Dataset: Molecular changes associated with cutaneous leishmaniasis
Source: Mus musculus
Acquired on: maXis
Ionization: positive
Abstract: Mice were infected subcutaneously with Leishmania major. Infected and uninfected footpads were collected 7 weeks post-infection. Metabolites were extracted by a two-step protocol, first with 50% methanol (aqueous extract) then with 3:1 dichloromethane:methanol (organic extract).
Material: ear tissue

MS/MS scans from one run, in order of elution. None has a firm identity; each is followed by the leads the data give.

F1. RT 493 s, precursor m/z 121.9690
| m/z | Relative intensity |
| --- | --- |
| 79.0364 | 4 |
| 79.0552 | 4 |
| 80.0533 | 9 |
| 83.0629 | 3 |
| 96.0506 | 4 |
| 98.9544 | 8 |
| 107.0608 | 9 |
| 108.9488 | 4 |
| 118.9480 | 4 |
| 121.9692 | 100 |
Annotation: Reads as iron adduct ion (FeC4H4N+). A better scan would help confirm this. Estimated probability 0.94.

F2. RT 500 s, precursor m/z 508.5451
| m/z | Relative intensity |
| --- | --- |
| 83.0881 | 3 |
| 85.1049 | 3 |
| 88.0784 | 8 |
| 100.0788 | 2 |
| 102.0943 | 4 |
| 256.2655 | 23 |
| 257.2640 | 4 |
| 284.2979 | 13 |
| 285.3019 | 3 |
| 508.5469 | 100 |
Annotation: Best ion formula, uncertain: C34H70NO+. A better scan would help confirm this. Estimated probability 0.72.
Peak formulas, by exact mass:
  256.2655 C16H34NO+
  284.2979 C18H38NO+
  508.5469 C34H70NO+ (precursor)
Possible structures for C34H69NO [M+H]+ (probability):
  N-octadecylhexadecanamide, CCCCCCCCCCCCCCCCCCNC(=O)CCCCCCCCCCCCCCC, p=25%
  N-hexadecyloctadecanamide, CCCCCCCCCCCCCCCCCC(=O)NCCCCCCCCCCCCCCCC, p=5%
  something else, p=70%

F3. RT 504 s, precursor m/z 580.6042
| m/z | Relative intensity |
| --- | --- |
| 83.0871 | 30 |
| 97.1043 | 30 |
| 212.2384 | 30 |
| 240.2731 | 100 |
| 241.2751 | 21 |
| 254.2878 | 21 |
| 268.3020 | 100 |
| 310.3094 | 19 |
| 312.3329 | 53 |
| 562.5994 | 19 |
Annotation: Best ion formula, uncertain: C38H78NO2+.

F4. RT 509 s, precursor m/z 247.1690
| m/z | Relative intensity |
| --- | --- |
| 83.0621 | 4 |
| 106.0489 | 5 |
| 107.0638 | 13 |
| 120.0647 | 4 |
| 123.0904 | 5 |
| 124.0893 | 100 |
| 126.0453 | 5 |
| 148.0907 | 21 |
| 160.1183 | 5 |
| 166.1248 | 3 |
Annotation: Best ion formula, uncertain: C16H23O2+. A better scan would help confirm this. Estimated probability 0.76.

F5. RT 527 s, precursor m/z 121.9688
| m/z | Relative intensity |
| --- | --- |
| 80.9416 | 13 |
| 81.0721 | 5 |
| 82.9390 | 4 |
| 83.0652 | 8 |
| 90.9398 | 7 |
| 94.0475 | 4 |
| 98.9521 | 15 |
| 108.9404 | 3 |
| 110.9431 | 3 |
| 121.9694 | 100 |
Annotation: Reads as iron adduct ion (FeC4H4N+). A better scan would help confirm this. Estimated probability 0.94.

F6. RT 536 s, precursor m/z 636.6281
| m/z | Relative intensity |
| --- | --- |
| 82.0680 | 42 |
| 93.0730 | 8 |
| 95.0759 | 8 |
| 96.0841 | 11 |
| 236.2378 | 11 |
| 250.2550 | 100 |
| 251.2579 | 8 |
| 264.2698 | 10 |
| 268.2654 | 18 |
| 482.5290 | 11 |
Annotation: C41H82NO3+; most likely C41H81NO3 as [M+H]+. No structure assigned. Estimated probability 0.87.
Peak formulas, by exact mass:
  236.2378 C16H30N+
  250.2550 C17H32N+
  264.2698 C18H34N+
  268.2654 C17H34NO+
  482.5290 C32H68NO+ loss of C9H14O2

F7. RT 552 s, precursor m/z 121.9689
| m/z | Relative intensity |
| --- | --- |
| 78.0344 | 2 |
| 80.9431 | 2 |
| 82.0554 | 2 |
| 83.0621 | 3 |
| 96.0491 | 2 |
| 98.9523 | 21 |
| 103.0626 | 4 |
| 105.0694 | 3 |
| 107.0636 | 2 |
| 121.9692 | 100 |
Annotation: Reads as iron adduct ion (FeC4H4N+). A better scan would help confirm this. Estimated probability 0.94.

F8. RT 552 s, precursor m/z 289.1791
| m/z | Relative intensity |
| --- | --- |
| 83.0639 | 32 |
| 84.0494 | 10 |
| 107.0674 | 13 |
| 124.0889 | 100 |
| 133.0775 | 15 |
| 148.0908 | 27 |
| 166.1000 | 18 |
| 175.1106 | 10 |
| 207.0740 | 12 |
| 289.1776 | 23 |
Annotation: Best ion formula, uncertain: C18H25O3+. A better scan would help confirm this. Estimated probability 0.69.
Peak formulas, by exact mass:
  175.1106 C12H15O+ loss of C6H10O2
  289.1776 C18H25O3+ (precursor)
